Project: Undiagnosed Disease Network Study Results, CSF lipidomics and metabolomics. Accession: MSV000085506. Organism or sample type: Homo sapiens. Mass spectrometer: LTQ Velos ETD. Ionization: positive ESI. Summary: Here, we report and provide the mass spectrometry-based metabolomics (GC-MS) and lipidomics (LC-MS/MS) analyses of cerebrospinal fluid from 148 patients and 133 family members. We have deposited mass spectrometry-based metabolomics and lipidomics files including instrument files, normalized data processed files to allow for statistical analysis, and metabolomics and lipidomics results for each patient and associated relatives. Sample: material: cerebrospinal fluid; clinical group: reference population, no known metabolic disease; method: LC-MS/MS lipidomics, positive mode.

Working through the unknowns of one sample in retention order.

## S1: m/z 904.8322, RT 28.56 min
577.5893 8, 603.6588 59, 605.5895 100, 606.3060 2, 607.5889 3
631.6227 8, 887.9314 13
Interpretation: Likely formula C57H106O6 ([M+NH4]+, ion C57H110NO6+). This scan alone may not settle the call. Confidence 0.93.
Peaks: 605.5895 C40H77O3+

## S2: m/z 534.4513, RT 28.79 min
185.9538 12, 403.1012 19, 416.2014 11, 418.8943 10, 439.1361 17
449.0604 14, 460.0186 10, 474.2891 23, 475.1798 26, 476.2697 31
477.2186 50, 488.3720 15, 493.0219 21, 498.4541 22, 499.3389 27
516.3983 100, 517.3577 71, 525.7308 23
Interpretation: Ion formula probably C33H60NO4+.

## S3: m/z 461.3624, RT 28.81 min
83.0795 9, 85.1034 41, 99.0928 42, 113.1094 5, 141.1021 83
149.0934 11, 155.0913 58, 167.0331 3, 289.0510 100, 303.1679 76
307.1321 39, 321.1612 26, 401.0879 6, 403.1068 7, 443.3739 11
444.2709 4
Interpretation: Ion formula probably C29H49O4+. Another ion of the same compound would help confirm this. Some main peaks are unassigned, so the spectrum may be mixed.

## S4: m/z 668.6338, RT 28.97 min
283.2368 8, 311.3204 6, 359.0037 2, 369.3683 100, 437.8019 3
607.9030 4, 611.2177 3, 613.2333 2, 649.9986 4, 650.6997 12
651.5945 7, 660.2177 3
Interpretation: Ion formula C45H82NO2+; adduct and structure open. This scan alone may not settle the call. Some main peaks are unassigned, so the spectrum may be mixed.

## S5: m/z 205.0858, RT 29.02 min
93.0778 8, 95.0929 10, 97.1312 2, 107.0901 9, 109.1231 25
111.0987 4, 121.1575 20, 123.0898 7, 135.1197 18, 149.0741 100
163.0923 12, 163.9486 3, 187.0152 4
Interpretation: Ion formula probably C12H13O3+. This scan alone may not settle the call. Some main peaks are unassigned, so the spectrum may be mixed.

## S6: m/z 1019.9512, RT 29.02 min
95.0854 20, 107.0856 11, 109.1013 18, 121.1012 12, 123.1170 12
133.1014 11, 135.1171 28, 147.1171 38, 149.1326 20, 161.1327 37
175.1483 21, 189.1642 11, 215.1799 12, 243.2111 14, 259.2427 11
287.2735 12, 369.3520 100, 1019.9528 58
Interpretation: Small ions: 161.1327 C12H17+, 149.1326 C11H17+, 147.1171 C11H15+, 135.1171 C10H15+, 133.1014 C10H13+, 123.1170 C9H15+, 121.1012 C9H13+, 109.1013 C8H13+, 107.0856 C8H11+, 95.0854 C7H11+.

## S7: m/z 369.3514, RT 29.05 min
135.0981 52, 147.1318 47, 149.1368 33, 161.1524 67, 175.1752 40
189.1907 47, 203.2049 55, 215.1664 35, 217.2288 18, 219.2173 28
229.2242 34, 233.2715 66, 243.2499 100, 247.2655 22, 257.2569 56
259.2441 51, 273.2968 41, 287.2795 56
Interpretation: Ion formula probably C27H45+. This scan alone may not settle the call. Some main peaks are unassigned, so the spectrum may be mixed.

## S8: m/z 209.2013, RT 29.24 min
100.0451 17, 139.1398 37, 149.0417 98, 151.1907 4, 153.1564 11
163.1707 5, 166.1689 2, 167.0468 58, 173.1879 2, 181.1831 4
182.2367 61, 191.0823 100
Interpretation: Likely siloxane background ion. This scan alone may not settle the call. Confidence 0.93.
